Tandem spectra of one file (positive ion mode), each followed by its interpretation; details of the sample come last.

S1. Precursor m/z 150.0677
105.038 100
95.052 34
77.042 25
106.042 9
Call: Tentative composition C7H8N3O+. A better scan would help confirm this. Some main peaks are unassigned, so the spectrum may be mixed. RT 224 s.

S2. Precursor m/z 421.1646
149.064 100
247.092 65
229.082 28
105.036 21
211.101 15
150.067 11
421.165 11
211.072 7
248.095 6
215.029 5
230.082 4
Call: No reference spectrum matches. Formula candidates: C17H29N2O8S+ 0.11. RT 226 s.

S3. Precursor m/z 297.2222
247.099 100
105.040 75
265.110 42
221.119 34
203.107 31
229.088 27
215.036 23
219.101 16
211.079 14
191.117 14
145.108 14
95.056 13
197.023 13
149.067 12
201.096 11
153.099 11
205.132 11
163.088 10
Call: Tentative composition C21H29O+. A better scan would help confirm this. Some main peaks are unassigned, so the spectrum may be mixed. RT 254 s.

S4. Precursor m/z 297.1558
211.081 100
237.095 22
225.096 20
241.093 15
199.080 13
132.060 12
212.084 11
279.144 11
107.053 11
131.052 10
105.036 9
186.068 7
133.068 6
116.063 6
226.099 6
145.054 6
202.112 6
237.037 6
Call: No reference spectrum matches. No formula scored well. Neutral losses: H2O to 279.144, C4H8 to 241.093. RT 188 s.

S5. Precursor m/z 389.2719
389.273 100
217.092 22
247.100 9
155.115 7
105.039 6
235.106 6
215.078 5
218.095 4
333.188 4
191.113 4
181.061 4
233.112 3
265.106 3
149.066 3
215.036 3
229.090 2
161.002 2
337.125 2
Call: Tentative composition C24H37O4+. A better scan would help confirm this. RT 254 s.

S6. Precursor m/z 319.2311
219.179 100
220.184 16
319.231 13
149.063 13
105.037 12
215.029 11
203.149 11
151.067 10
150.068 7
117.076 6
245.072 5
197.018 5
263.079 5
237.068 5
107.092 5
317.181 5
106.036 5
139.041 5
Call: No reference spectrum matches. Formula candidates: C17H35O3S+ 0.27. RT 329 s.

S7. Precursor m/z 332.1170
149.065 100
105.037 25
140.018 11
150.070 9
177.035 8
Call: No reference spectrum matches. No formula scored well. RT 302 s.

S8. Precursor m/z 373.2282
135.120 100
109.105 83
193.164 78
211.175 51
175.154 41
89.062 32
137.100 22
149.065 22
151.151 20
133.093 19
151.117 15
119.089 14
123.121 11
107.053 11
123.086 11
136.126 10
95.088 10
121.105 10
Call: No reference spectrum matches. No formula scored well. Neutral losses: C6H10O5 to 211.175, C6H12O6 to 193.164. RT 216 s.

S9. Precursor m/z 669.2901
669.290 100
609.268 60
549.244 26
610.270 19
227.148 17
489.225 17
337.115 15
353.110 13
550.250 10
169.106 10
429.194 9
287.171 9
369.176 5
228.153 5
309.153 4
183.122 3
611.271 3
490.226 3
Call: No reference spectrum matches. No formula scored well. Neutral losses: C2H4O2 to 609.268, C6H12O6 to 489.225. RT 318 s.

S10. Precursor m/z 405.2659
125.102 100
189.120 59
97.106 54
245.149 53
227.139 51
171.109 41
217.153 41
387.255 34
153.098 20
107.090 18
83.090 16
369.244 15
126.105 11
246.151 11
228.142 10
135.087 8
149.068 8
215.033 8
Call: Tentative composition C24H37O5+. A better scan would help confirm this. Some main peaks are unassigned, so the spectrum may be mixed. RT 282 s.

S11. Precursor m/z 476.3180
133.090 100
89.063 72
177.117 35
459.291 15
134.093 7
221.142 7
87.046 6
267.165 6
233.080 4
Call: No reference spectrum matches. No formula scored well. Neutral losses: NH3 to 459.291. Small ions: 87.046 C4H7O2+. RT 186 s.

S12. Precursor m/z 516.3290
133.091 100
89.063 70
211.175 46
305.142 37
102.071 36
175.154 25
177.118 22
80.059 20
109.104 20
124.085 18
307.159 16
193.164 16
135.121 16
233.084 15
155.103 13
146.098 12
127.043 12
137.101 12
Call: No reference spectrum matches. No formula scored well. RT 237 s.

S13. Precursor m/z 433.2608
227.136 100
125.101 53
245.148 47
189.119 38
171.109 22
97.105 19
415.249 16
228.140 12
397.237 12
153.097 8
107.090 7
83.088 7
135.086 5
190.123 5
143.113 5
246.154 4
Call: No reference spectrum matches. No formula scored well. Neutral losses: H2O to 415.249, 2 H2O to 397.237. RT 293 s.

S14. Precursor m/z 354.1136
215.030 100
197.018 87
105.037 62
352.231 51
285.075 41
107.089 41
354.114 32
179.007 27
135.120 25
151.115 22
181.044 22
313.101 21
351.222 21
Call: Reads as metal adduct ion. A better scan would help confirm this. RT 311 s.

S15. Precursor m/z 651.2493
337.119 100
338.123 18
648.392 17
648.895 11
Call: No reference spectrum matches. Formula candidates: C28H43O17+ 0.13. RT 248 s.

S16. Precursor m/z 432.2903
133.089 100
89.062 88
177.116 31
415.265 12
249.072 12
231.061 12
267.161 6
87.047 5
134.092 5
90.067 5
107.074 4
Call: Tentative composition C24H38N3O4+. A better scan would help confirm this. RT 180 s.
Peak assignments: 267.161 C15H23O4+; 415.265 C24H35N2O4+ (loss of NH3)

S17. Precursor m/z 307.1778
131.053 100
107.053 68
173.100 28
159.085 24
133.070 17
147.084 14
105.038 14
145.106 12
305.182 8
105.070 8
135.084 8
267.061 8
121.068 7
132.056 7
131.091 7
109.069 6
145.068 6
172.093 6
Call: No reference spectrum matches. Formula candidates: C15H31O2S2+ 0.12. RT 246 s.

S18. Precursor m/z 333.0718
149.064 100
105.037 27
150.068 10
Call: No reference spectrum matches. Formula candidates: C16H17N2O2S2+ 0.18. RT 233 s.

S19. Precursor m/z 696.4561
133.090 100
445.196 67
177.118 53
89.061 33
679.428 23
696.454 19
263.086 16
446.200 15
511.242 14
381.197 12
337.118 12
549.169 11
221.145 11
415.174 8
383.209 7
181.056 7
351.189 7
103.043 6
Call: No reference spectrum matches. No formula scored well. Neutral losses: NH3 to 679.428. Small ions: 89.061 C4H9O2+. Possible markers: 89.061 (polyethylene glycol unit). RT 213 s.

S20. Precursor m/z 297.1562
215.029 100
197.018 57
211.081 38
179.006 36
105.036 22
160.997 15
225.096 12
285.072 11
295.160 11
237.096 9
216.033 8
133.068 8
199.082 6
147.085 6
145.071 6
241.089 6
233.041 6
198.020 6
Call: Tentative composition C18H21N2O2+. A better scan would help confirm this. Some main peaks are unassigned, so the spectrum may be mixed. RT 234 s.

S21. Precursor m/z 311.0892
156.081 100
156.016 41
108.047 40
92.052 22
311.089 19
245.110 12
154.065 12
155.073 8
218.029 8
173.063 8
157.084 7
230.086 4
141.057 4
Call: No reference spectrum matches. Formula candidates: C14H19N2O2S2+ 0.30. RT 232 s.

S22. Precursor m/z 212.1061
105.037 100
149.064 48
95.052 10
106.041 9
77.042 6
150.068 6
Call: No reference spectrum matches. Formula candidates: C6H18N3O3S+ 0.44. RT 224 s.

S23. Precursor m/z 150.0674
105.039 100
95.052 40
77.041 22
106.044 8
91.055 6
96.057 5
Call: C7H8N3O+; most likely C7H7N3O as [M+H]+. No structure assigned. Some main peaks are unassigned, so the spectrum may be mixed. RT 197 s.

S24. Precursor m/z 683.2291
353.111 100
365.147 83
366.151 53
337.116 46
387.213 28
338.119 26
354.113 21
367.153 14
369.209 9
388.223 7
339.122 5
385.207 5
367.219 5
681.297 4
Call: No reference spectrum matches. Formula candidates: C30H39N2O16+ 0.12. RT 311 s.

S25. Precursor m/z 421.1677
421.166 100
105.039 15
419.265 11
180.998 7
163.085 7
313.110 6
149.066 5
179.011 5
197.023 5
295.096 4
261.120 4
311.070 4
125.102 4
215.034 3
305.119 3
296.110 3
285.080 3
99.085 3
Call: Tentative composition C23H26NaO6+. Another ion of the same compound would help confirm this. RT 271 s.

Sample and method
Source: Homo sapiens
Instrument: maXis
Study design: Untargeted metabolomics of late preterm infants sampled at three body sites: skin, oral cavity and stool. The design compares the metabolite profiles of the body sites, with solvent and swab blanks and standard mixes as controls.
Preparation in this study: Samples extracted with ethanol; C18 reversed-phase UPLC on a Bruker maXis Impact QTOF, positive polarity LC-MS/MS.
Method: C18 RP-UPLC maXis Impact positive mode
Clinical group: healthy late preterm infant
Material: oral cavity swab
